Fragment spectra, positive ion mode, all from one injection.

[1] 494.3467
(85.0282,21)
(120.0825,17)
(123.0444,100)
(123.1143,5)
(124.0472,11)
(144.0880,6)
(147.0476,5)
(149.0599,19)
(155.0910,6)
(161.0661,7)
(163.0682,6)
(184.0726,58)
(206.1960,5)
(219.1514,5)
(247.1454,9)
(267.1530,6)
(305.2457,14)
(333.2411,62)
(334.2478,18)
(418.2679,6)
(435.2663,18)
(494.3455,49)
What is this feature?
Fragments with one fitting formula: 123.0444 C7H7O2+, 85.0282 C4H5O2+. Formula: undetermined. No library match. RT 370 s.

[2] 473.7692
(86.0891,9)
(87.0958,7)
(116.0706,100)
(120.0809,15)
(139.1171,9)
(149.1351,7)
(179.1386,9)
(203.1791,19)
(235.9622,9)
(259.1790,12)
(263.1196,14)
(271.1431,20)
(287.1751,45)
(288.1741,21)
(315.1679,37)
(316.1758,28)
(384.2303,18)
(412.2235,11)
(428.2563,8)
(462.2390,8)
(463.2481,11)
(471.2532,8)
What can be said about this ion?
Fragments with one fitting formula: 120.0809 C8H10N+, 116.0706 C5H10NO2+. Possible markers: 120.0809 (phenylalanine immonium). Formula: undetermined. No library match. RT 354 s.

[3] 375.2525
(84.0818,6)
(105.0686,8)
(106.0481,5)
(108.0537,4)
(119.0808,9)
(123.0806,6) C8H11O+
(131.0869,4)
(134.9479,5)
(145.0653,5) C10H9O+
(151.0752,100) C9H11O2+
(152.0794,10)
(175.0821,4)
(177.1003,6)
(189.0920,6)
(191.1067,22) C12H15O2+
(195.0771,5)
(201.0889,13)
(203.0336,5)
(228.0485,19)
(236.1190,4)
(248.1483,4)
(280.2676,6)
What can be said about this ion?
Best ion formula, uncertain: C23H35O4+. Confidence 0.89. RT 344 s.
Structure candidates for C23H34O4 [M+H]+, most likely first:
- 13% CCC(=O)C(CCC(=CCCc1ccc(OC)c(OC)c1)CC)C(=O)CC
- 3% CC(=CCCC1(C)CCc2cc(O)c(C)c(C)c2O1)CCCC(C)C(=O)O
- 84% none of these

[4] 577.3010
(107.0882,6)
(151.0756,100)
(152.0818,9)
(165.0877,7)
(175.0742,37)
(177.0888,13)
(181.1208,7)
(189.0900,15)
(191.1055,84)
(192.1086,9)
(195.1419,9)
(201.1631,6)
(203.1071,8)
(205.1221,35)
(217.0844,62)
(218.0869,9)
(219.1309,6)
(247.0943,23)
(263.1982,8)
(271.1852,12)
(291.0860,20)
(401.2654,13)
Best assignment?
Best ion formula, uncertain: C31H45O10+. This ion alone may not settle the call. RT 362 s.

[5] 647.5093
(95.0854,10) C7H11+
(109.0995,15)
(121.1014,6) C9H13+
(123.1159,5) C9H15+
(133.1018,5) C10H13+
(137.1301,7)
(145.1012,7) C11H13+
(147.1156,6)
(165.1263,4) C11H17O+
(199.0223,11)
(209.1517,7)
(243.2126,8)
(261.2210,26) C18H29O+
(262.2223,4)
(279.2312,100) C18H31O2+
(280.2362,21)
(297.2398,17)
(298.2456,5)
(335.2191,8)
Best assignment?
Best ion formula, uncertain: C36H71O9+. Confidence 0.57. RT 370 s.

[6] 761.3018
(299.1391,100) C17H19N2O3+
(300.1418,21)
(475.1710,47) C23H27N2O9+
(476.1721,10)
Best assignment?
[M+H]+ of C39H44N4O12; a weak lead is Bilirubin glucuronide, C=CC1=C(C)C(=Cc2[nH]c(Cc3[nH]c(C=C4NC(=O)C(C)=C4C=C)c(C)c3CCC(=O)O)c(CCC(=O)OC3OC(C(=O)O)C(O)C(O)C3O)c2C)NC1=O or something close to it. Class: Tetrapyrroles and derivatives. Confidence 0.53. RT 341 s.
Structure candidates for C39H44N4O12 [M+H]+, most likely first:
- 23% Bilirubin glucuronide, C=CC1=C(C)C(=Cc2[nH]c(Cc3[nH]c(C=C4NC(=O)C(C)=C4C=C)c(C)c3CCC(=O)O)c(CCC(=O)OC3OC(C(=O)O)C(O)C(O)C3O)c2C)NC1=O
- 21% mono(glucosyluronic acid)bilirubin, C=CC1=C(C)C(=Cc2[nH]c(Cc3[nH]c(C=C4NC(=O)C(C)=C4C=C)c(C)c3CCC(=O)OC3OC(C(=O)O)C(O)C(O)C3O)c(CCC(=O)O)c2C)NC1=O
- 3% C=CC1=C(C)C(=Cc2[nH]c(Cc3[nH]c(C=C4NC(=O)C(C)=C4C=C)c(C)c3CCC(=O)O)c(CCC(=O)OC3C(O)C(O)OC(C(=O)O)C3O)c2C)NC1=O
- 3% C=CC1=C(C)C(=Cc2[nH]c(Cc3[nH]c(C=C4NC(=O)C(C)=C4C=C)c(C)c3CCC(=O)O)c(CCC(=O)OC3C(O)OC(C(=O)O)C(O)C3O)c2C)NC1=O
- 50% none of these

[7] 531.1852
(120.0827,5)
(123.1193,4)
(130.0630,5)
(179.0332,100) C9H7O4+
(180.0345,16)
(197.0444,10) C9H9O5+
(299.0962,13) C10H19O10+
(529.3086,4)
Identity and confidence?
Best ion formula, uncertain: C27H31O11+. Confidence 0.84. RT 323 s.

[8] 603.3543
(123.1178,9)
(133.1031,11)
(135.1169,9) C10H15+
(137.0612,6)
(141.0218,12)
(149.1296,6)
(151.0755,100) C9H11O2+
(152.0775,17)
(175.0768,7)
(177.0915,8) C11H13O2+
(177.1592,7)
(191.1063,46) C12H15O2+
(191.1784,8) C14H23+
(203.1762,7)
(205.1214,9) C13H17O2+
(217.0841,10)
(217.1195,6)
(231.1389,8) C15H19O2+
(247.0960,7) C14H15O4+
(255.2147,6)
(327.1096,19)
(427.3102,6)
What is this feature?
Best ion formula, uncertain: C34H51O9+. This scan alone may not settle the call. Confidence 0.77. RT 360 s.

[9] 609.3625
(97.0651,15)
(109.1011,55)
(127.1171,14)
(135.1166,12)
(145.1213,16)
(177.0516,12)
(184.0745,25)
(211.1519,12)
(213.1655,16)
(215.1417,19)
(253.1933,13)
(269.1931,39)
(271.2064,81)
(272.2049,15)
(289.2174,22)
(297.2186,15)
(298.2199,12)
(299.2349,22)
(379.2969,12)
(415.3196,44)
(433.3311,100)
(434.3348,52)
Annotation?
Best ion formula, uncertain: C33H53O10+. This scan alone may not settle the call. RT 327 s.

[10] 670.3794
(333.2416,26) C21H33O3+
(334.2512,6)
(435.2802,15)
(494.3469,100) C28H48NO6+
(495.3547,32)
(496.3491,5)
(670.3777,29) C34H56NO12+ precursor
What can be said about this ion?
Ion C34H56NO12+, likely [M+H]+ of C34H55NO12; structure open. Confidence 0.88. RT 326 s.
Structure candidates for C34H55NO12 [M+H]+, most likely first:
- 22% C[N+](C)(C)CC(CC(=O)[O-])OC(=O)CCCCCCCCCCCCCCc1cc(O)cc(OC2OC(C(=O)O)C(O)C(O)C2O)c1 (in silico)
- 78% none of these

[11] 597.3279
(210.0914,65) C14H12NO+
(211.0950,9)
(228.1052,11)
(238.0863,100) C15H12NO2+
(239.0902,16)
(256.0956,23)
(257.0993,5)
(323.1783,24) C25H23+
(324.1801,5)
(351.1694,18) C21H23N2O3+
(352.1793,5)
What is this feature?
Best ion formula, uncertain: C32H45N4O7+. This ion alone may not settle the call. Confidence 0.74. RT 326 s.

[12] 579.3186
(86.0979,13)
(116.0730,44)
(120.0821,34)
(152.1075,12) C9H14NO+
(158.0927,13) C6H12N3O2+
(161.1334,11)
(165.1307,9)
(169.1344,26) C9H17N2O+
(176.1062,39) C11H14NO+
(188.1425,22) C13H18N+
(197.1249,10) C5H17N4O4+
(245.1579,15)
(263.1348,22) C9H19N4O5+
(268.1775,9)
(273.1549,13) C11H21N4O4+
(289.1914,100) C17H25N2O2+
(290.1954,24)
(317.1877,34) C21H23N3+•
(434.3215,8)
(505.2856,9)
(505.3372,41)
(577.3506,71)
Which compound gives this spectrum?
Ion C32H43N4O6+, likely [M+H]+ of C32H42N4O6; structure open. This scan alone may not settle the call. Confidence 0.70. RT 315 s.

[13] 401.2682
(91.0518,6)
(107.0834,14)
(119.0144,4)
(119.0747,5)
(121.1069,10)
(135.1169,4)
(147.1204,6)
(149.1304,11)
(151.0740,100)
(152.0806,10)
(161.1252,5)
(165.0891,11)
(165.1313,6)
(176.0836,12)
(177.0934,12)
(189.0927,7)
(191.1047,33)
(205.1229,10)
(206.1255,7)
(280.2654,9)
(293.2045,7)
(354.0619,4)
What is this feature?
Ion C25H37O4+, likely [M+H]+ of C25H36O4; structure open. RT 362 s.

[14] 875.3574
(146.0335,6)
(167.0699,15) C9H11O3+
(177.0542,100) C10H9O3+
(208.0657,5)
(215.1759,5) C11H23N2O2+
(291.1324,95)
(292.1370,13)
(381.1246,5)
(409.1357,6)
(417.1601,11)
(439.1856,15) C24H27N2O6+
(462.2703,7) C22H40NO9+
(464.2102,6)
(464.2812,91)
(465.2897,24) C32H37N2O+
(563.2042,11)
(565.2021,21) C26H33N2O12+
(593.2037,18)
(594.2072,11)
(681.2983,15)
(857.3531,13)
(858.3510,6)
Which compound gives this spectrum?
Best ion formula, uncertain: C46H55N2O15+. Confidence 0.53. RT 295 s.

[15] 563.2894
(86.0965,4) C5H12N+
(116.0710,20) C5H10NO2+
(120.0804,12) C8H10N+
(126.1273,5) C8H16N+
(169.1321,9)
(181.1343,29) C10H17N2O+
(182.1333,6)
(190.1590,4) C13H20N+
(209.1278,23) C11H17N2O2+
(225.1597,100) C12H21N2O2+
(226.1654,15)
(229.1369,6) C11H21N2OS+
(253.1546,50) C13H21N2O3+
(254.1610,11)
(257.1323,6)
(263.1393,36) C14H19N2O3+
(264.1439,11)
(273.1621,19) C13H25N2O2S+
(301.1580,6)
(356.1959,5) C20H26N3O3+
(400.2238,6) C22H30N3O4+
Identity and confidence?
Best ion formula, uncertain: C28H43N4O6S+. Confidence 0.53. RT 295 s.

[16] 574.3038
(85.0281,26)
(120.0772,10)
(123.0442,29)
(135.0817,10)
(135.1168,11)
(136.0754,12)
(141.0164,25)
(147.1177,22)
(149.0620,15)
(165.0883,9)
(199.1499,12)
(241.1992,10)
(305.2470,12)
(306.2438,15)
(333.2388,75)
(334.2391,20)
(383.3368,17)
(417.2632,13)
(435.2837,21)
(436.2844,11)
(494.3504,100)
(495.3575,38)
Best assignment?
Ion formula C28H48NO9S+; adduct and structure open. This scan alone may not settle the call. RT 342 s.

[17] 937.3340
(131.0671,5)
(174.0479,7)
(190.0473,8)
(207.0582,8)
(208.0584,5)
(287.1992,6)
(299.1380,14) C17H19N2O3+
(300.1276,12)
(362.1325,7)
(369.1324,6) C21H21O6+
(380.3007,8)
(441.2450,6) C18H37N2O10+
(475.1058,6)
(475.1734,100)
(476.1780,23)
(477.1888,12)
(491.3111,6) C27H43N2O6+
(557.2647,6)
(609.1371,6)
(714.3558,5)
(761.2986,7)
(762.2963,6) C37H48NO16+
Best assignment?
[M+H]+ of C45H52N4O18; a weak lead is Bilirubin diglucuronide, C=CC1=C(C)C(=Cc2[nH]c(Cc3[nH]c(C=C4NC(=O)C(C)=C4C=C)c(C)c3CCC(=O)OC3OC(C(=O)O)C(O)C(O)C3O)c(CCC(=O)OC3OC(C(=O)O)C(O)C(O)C3O)c2C)NC1=O or something close to it. Class: Tetrapyrroles and derivatives. Confidence 0.50. RT 301 s.
Structure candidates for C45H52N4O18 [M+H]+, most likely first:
- 23% Bilirubin diglucuronide, C=CC1=C(C)C(=Cc2[nH]c(Cc3[nH]c(C=C4NC(=O)C(C)=C4C=C)c(C)c3CCC(=O)OC3OC(C(=O)O)C(O)C(O)C3O)c(CCC(=O)OC3OC(C(=O)O)C(O)C(O)C3O)c2C)NC1=O
- 77% none of these

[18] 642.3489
(93.0714,6)
(107.0893,7)
(109.0315,9)
(143.1144,6)
(147.0420,11)
(151.0770,13)
(177.0518,6)
(191.1150,13)
(192.0658,8) C10H10NO3+
(215.1318,7)
(218.1019,7) C9H16NO5+
(255.1357,6)
(263.0961,6)
(277.2040,8)
(305.2071,41)
(306.2292,11)
(356.1189,9) C12H22NO11+
(408.2620,7)
(465.3033,6)
(466.3132,100)
(467.3103,21)
(642.3528,14) C32H52NO12+ precursor
Annotation?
Ion C32H52NO12+, likely [M+H]+ of C32H51NO12; structure open. This scan alone may not settle the call. Confidence 0.75. RT 301 s.
Structure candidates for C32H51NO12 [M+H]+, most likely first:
- 12% C[N+](C)(C)CC(CC(=O)[O-])OC(=O)CCCCCCCCCCCCc1cc(O)cc(OC2OC(C(=O)O)C(O)C(O)C2O)c1 (in silico)
- 88% none of these

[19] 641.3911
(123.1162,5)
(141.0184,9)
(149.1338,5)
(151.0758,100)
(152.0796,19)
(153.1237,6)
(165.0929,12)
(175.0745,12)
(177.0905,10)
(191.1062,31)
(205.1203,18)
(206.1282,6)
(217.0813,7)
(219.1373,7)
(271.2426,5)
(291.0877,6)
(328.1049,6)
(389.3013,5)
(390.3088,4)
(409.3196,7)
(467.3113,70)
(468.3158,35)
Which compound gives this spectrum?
Best ion formula, uncertain: C34H57O11+. This scan alone may not settle the call. RT 360 s.

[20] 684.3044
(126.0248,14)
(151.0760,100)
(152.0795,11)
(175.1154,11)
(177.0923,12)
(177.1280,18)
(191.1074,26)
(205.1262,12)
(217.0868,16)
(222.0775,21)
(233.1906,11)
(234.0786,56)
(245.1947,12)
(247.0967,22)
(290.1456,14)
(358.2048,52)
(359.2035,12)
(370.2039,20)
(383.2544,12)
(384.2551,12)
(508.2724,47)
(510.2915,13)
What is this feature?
Precursor loses C6H8O6 to 508.2724. Fragments with one fitting formula: 151.0760 C9H11O2+. Formula: undetermined. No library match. RT 306 s.

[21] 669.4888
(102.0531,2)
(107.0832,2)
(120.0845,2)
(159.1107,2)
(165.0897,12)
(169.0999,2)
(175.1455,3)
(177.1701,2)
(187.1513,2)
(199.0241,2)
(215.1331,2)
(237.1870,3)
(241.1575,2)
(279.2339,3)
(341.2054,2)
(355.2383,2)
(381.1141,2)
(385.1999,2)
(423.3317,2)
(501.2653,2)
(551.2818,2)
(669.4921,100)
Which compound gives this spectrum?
Best ion formula, uncertain: C36H70NaO9+. This ion alone may not settle the call. RT 370 s.

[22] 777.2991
(285.1235,14) C16H17N2O3+
(299.1383,100) C17H19N2O3+
(300.1404,26)
(303.1341,23) C16H19N2O4+
(377.2774,5)
(479.1589,6) C29H23N2O5+
Annotation?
Ion C39H45N4O13+, likely [M+H]+ of C39H44N4O13; structure open. This scan alone may not settle the call. Confidence 0.71. RT 300 s.

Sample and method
Sample origin: Mus musculus
MS platform: maXis
Preparation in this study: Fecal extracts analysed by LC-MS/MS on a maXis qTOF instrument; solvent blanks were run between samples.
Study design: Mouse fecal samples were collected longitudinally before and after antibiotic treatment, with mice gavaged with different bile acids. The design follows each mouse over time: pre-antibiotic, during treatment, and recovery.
Sample metadata: material: feces; treatment: antibiotics (ampicillin, vancomycin, neomycin, metronidazole) and bile acid gavage; time: 48 hours; method: maXis qTOF, LC-MS/MS
Project: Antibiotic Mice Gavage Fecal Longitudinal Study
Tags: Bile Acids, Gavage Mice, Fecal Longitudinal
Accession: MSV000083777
